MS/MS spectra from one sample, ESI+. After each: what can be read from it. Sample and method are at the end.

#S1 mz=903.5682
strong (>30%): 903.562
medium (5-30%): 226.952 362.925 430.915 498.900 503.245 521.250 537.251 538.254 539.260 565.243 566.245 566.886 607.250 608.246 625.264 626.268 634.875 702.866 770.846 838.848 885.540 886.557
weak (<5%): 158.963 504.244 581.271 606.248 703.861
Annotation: Best ion formula, uncertain: C55H75N4O7+. Estimated probability 0.61. tR 11.9 min.
Peaks:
- 504.244: C29H34N3O5+
- 537.251: C32H33N4O4+
- 565.243: C33H33N4O5+
- 606.248: C37H36NO7+
- 625.264: C35H37N4O7+
- 903.562: C55H75N4O7+ (precursor)
Ranked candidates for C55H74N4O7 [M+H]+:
- C=Cc1c(C)c2cc3nc(c4c5nc(cc6[nH]c(cc1[nH]2)c(C)c6CC)C(C)=C5C(=O)OC4(O)C(=O)OC)C(CCC(=O)OCC=C(C)CCCC(C)CCCC(C)CCCC(C)C)C3C, p=17%
- CCC1=C(C)C2=NC1=CC1=C(C)C3=C(O)C(O)(C(=O)OC)C(=C4NC(=CC5=NC(=C2)C(C(C)=O)=C5C)C(C)C4CCC(=O)OCC=C(C)CCCC(C)CCCC(C)CCCC(C)C)C3=N1, p=6%
- something else, p=77%

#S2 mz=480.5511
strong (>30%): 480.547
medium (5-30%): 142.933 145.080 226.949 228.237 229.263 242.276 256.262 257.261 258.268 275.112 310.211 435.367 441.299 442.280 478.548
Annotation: Best ion formula, uncertain: C33H70N+. This scan alone may not settle the call. tR 11.9 min.

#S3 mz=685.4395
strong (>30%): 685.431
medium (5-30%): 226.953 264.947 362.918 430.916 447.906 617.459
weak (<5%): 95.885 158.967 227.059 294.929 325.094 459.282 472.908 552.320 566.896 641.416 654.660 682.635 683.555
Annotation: Composition C42H63NaO4P+; not identified further. Another ion of the same compound would help confirm this. tR 12.0 min.

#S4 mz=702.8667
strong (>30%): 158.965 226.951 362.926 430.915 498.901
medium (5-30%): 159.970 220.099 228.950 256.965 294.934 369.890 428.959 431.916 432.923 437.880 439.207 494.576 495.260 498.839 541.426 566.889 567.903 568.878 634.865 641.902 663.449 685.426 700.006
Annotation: Reads as salt cluster ion (C10H6O16F6Na9+). Estimated probability 0.91. tR 12.1 min.

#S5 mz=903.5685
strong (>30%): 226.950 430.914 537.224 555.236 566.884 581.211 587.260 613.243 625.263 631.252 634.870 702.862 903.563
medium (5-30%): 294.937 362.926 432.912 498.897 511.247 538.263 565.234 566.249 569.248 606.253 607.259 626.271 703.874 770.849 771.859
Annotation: C55H75N4O7+; most likely C55H74N4O7 as [M+H]+. No structure assigned. This scan alone may not settle the call. Estimated probability 0.77. tR 12.4 min.
Peaks:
- 537.224: C34H33O6+
- 555.236: C34H35O7+
- 565.234: C34H33N2O6+
- 566.249: C35H36NO6+
- 569.248: C35H37O7+
- 607.259: C35H35N4O6+
- 625.263: C35H37N4O7+
- 903.563: C55H75N4O7+ (precursor)
Ranked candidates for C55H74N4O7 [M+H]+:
- C=Cc1c(C)c2cc3nc(c4c5nc(cc6[nH]c(cc1[nH]2)c(C)c6CC)C(C)=C5C(=O)OC4(O)C(=O)OC)C(CCC(=O)OCC=C(C)CCCC(C)CCCC(C)CCCC(C)C)C3C, p=9%
- CCC1=C(C)C2=NC1=CC1=C(C)C3=C(O)C(O)(C(=O)OC)C(=C4NC(=CC5=NC(=C2)C(C(C)=O)=C5C)C(C)C4CCC(=O)OCC=C(C)CCCC(C)CCCC(C)CCCC(C)C)C3=N1, p=3%
- something else, p=88%

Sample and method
Organism or sample type: Cyanobacteria
Mass spectrometer: maXis
Preparation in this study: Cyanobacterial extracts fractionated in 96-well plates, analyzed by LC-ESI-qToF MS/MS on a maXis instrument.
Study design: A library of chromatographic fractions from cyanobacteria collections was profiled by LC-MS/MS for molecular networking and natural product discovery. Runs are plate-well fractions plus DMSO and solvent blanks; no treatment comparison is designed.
Method: LC-ESI-qToF MS/MS, maXis
Project: Cyanobacteria
MassIVE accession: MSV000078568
